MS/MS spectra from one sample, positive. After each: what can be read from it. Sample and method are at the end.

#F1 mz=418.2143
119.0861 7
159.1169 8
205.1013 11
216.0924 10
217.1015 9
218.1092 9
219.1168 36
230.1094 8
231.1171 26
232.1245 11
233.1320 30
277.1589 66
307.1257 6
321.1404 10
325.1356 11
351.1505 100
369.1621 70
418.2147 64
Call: Fragments with one fitting formula: 159.1169 C12H15+, 119.0861 C9H11+. Candidate ion formulas, none certain: C23H33NO4P+, score 0.43. Elutes at 1110 s.

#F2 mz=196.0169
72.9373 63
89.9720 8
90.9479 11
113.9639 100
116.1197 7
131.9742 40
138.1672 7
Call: Likely inorganic or metal-containing ion. Elutes at 1111 s.

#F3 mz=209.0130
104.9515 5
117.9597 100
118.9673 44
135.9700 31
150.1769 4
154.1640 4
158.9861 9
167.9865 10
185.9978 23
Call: Likely inorganic or metal-containing ion. Elutes at 1115 s.

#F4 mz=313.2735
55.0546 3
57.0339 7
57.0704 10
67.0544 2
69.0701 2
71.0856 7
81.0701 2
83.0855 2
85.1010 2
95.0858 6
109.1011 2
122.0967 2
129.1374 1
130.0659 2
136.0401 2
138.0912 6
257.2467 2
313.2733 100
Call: Probably MG 16:0, C19H38O4, as [M+H-H2O]+. Elutes at 1119 s.
Peak assignments: m/z 313.2733 precursor; m/z 109.1011 C8H13+; m/z 95.0858 C7H11+; m/z 85.1010 C6H13+; m/z 83.0855 C6H11+; m/z 81.0701 C6H9+; m/z 71.0856 C5H11+; m/z 69.0701 C5H9+; m/z 67.0544 C5H7+; m/z 57.0704 C4H9+; m/z 57.0339 C3H5O+; m/z 55.0546 C4H7+

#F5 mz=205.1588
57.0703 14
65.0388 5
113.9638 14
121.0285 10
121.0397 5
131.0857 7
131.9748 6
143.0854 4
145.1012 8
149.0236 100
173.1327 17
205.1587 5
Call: The ion is C14H21O+. A better scan would help confirm this. Some main peaks are unassigned, so the spectrum may be mixed. Elutes at 1120 s.

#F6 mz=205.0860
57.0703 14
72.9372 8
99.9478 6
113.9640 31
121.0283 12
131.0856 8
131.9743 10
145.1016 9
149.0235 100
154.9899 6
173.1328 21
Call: Likely Monobutyl phthalate, CCCCOC(=O)c1ccccc1C(=O)O (C12H14O4, [M+H-H2O]+). Likely class: Benzene and substituted derivatives. Elutes at 1120 s.
Peak assignments: m/z 149.0235 C8H5O3+ (*C(=O)c1ccccc1C(=O)O); m/z 131.0856 C10H11+ (loss of C2H2O3); m/z 121.0283 C7H5O2+ (*c1ccccc1C(=O)O); m/z 57.0703 C4H9+ (*CCCC)
Chance of each structure for C12H14O4 [M+H-H2O]+: Monobutyl phthalate, CCCCOC(=O)c1ccccc1C(=O)O: 71%; not listed: 29%

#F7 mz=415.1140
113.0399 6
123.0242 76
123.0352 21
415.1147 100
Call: Likely formula C26H16F2O3 ([M+H]+, ion C26H17F2O3+). Elutes at 1128 s.
Peak assignments: m/z 415.1147 precursor; m/z 123.0242 C7H4FO+; m/z 113.0399 C6H6FO+
Chance of each structure for C26H16F2O3 [M+H]+: O=C(c1ccc(F)cc1)c1ccc(Oc2ccc(C(=O)c3ccc(F)cc3)cc2)cc1: 49%; O=C(c1ccc(Oc2ccc(C(=O)c3cccc(F)c3)cc2)cc1)c1cccc(F)c1: 5%; not listed: 46%

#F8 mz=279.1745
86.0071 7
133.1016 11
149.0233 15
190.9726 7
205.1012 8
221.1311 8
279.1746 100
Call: The ion is C20H23O+. Possibly formed in the source. Elutes at 1130 s.

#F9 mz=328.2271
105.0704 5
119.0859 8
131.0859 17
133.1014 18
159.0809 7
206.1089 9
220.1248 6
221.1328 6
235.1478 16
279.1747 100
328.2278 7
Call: Likely formula C21H26O2 ([M+NH4]+, ion C21H30NO2+). Elutes at 1131 s.
Peak assignments: m/z 328.2278 precursor; m/z 279.1747 C20H23O+ (loss of CH7NO); m/z 235.1478 C18H19+ (loss of C3H11NO2); m/z 159.0809 C11H11O+; m/z 133.1014 C10H13+; m/z 131.0859 C10H11+; m/z 119.0859 C9H11+; m/z 105.0704 C8H9+

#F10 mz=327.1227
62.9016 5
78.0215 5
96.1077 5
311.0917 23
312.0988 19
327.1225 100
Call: Likely formula C19H18O5 ([M+H]+, ion C19H19O5+). Likely class: Flavonoids. Elutes at 1132 s.
Peak assignments: m/z 327.1225 precursor; m/z 312.0988 C18H16O5+•; m/z 311.0917 C18H15O5+ (loss of CH4)
Chance of each structure for C19H18O5 [M+H]+: 3-(3,4-dimethoxyphenyl)-7-methoxy-2-methylchromen-4-one, COc1ccc2c(=O)c(-c3ccc(OC)c(OC)c3)c(C)oc2c1: 11%; 2-(3,4-dimethoxyphenyl)-6-ethyl-3-hydroxychromen-4-one, CCc1ccc2oc(-c3ccc(OC)c(OC)c3)c(O)c(=O)c2c1: 6%; 2-(3,4-dimethoxyphenyl)-3-hydroxy-6,8-dimethylchromen-4-one, COc1ccc(-c2oc3c(C)cc(C)cc3c(=O)c2O)cc1OC: 5%; 2-(3,4-dimethoxyphenyl)-3-hydroxy-5,7-dimethylchromen-4-one, COc1ccc(-c2oc3cc(C)cc(C)c3c(=O)c2O)cc1OC: 4%; not listed: 74%

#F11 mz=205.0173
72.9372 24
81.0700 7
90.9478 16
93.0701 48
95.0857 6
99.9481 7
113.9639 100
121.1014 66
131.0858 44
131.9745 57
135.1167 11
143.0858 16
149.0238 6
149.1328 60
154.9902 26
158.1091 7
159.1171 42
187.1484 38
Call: Reads as iron adduct ion (FeC7H9N4+). A better scan would help confirm this. Elutes at 1134 s.

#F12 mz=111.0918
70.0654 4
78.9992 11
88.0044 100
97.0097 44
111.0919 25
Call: The ion is C6H11N2+. A better scan would help confirm this. Some main peaks are unassigned, so the spectrum may be mixed. Elutes at 1135 s.

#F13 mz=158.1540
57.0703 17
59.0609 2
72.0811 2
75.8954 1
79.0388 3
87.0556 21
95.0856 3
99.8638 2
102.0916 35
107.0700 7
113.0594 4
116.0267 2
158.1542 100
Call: Likely formula C9H19NO ([M+H]+, ion C9H20NO+). Elutes at 1136 s.
Peak assignments: m/z 158.1542 precursor; m/z 102.0916 C5H12NO+ (loss of C4H8); m/z 95.0856 C7H11+ (loss of C2H9NO); m/z 72.0811 C4H10N+ (loss of C5H10O); m/z 57.0703 C4H9+

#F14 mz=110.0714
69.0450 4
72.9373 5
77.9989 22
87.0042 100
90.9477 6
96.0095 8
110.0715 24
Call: Ion formula probably C5H8N3+. A better scan would help confirm this. Some main peaks are unassigned, so the spectrum may be mixed. Elutes at 1144 s.

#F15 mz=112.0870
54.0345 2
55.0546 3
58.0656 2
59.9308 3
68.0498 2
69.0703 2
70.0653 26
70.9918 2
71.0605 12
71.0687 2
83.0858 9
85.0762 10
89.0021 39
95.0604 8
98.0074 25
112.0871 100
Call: The ion is C5H10N3+. Elutes at 1145 s.

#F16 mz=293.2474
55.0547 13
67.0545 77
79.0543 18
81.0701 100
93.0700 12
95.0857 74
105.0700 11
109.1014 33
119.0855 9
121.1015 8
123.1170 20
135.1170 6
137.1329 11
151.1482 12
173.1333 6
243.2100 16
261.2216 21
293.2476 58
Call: A weak lead: FA 18:3 methyl ester, C19H32O2, [M+H]+. Elutes at 1149 s.
Peak assignments: m/z 293.2476 precursor; m/z 261.2216 C18H29O+ (loss of CH4O); m/z 151.1482 C11H19+; m/z 137.1329 C10H17+; m/z 135.1170 C10H15+; m/z 123.1170 C9H15+; m/z 121.1015 C9H13+; m/z 119.0855 C9H11+; m/z 109.1014 C8H13+; m/z 105.0700 C8H9+; m/z 95.0857 C7H11+; m/z 93.0700 C7H9+; m/z 81.0701 C6H9+; m/z 79.0543 C6H7+; m/z 67.0545 C5H7+; m/z 55.0547 C4H7+

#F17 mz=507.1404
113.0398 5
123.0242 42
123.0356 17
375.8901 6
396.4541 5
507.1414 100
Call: Likely formula C32H20F2O4 ([M+H]+, ion C32H21F2O4+). Elutes at 1161 s.
Peak assignments: m/z 507.1414 precursor; m/z 123.0242 C7H4FO+; m/z 113.0398 C6H6FO+
Chance of each structure for C32H20F2O4 [M+H]+: O=C(c1ccc(F)cc1)c1ccc(Oc2ccc(Oc3ccc(C(=O)c4ccc(F)cc4)cc3)cc2)cc1: 17%; O=C(c1ccc(F)cc1)c1ccc(Oc2cccc(Oc3ccc(C(=O)c4ccc(F)cc4)cc3)c2)cc1 (in silico): 10%; not listed: 73%

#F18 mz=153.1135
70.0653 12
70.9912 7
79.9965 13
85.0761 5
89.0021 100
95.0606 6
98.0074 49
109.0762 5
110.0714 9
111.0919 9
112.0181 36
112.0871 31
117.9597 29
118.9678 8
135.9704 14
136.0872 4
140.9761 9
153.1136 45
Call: The ion is C7H13N4+. Some main peaks are unassigned, so the spectrum may be mixed. Elutes at 1165 s.

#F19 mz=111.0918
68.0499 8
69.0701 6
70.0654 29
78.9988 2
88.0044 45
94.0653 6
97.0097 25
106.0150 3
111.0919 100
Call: Ion formula probably C6H11N2+. Elutes at 1166 s.

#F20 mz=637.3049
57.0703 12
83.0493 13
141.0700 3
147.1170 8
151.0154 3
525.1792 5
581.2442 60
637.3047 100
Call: Ion formula probably C33H51O8P2+. Another ion of the same compound would help confirm this. Elutes at 1172 s.
Peak assignments: m/z 637.3047 precursor; m/z 581.2442 C29H43O8P2+ (loss of C4H8); m/z 151.0154 C4H8O4P+; m/z 147.1170 C11H15+; m/z 141.0700 C11H9+; m/z 83.0493 C5H7O+; m/z 57.0703 C4H9+

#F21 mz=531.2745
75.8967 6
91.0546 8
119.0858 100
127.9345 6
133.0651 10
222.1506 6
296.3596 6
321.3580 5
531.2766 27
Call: Ion formula probably C33H39O6+. Another ion of the same compound would help confirm this. Elutes at 1175 s.
Peak assignments: m/z 531.2766 precursor; m/z 133.0651 C9H9O+; m/z 119.0858 C9H11+; m/z 91.0546 C7H7+

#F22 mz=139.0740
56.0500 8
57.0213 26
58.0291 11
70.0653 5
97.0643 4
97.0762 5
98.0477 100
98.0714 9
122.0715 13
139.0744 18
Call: Fragments with one fitting formula: 122.0715 C6H8N3+, 98.0714 C4H8N3+, 97.0762 C5H9N2+. Elutes at 1187 s.

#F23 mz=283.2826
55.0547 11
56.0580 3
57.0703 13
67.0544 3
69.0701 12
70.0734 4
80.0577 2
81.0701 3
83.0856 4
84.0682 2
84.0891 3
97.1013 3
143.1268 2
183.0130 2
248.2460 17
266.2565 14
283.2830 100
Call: Losses from the precursor: NH3 to 266.2565, H2O + NH3 to 248.2460. Fragments with one fitting formula: 83.0856 C6H11+, 81.0701 C6H9+, 69.0701 C5H9+, 67.0544 C5H7+, 57.0703 C4H9+, 55.0547 C4H7+. Elutes at 1202 s.

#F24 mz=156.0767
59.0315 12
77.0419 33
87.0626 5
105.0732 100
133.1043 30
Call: Ion formula probably C6H10N3O2+. Some main peaks are unassigned, so the spectrum may be mixed. Elutes at 1207 s.

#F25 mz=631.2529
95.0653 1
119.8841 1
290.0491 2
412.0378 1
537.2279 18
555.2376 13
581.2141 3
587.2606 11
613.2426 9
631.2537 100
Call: Losses from the precursor: H2O to 613.2426. Elutes at 1208 s.

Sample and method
Sample origin: Camellia sinensis
Mass spectrometer: Thermo Q-Exactive Focus
Treatment: Kangzhuan brick tea
Time: 1 years storage
Factory: Sichuan Ya 'an Tea Factory Co. Ltd
Material: dark tea leaves
Dataset: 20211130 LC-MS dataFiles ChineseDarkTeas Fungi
Tags: Chinese dark teas, fungi
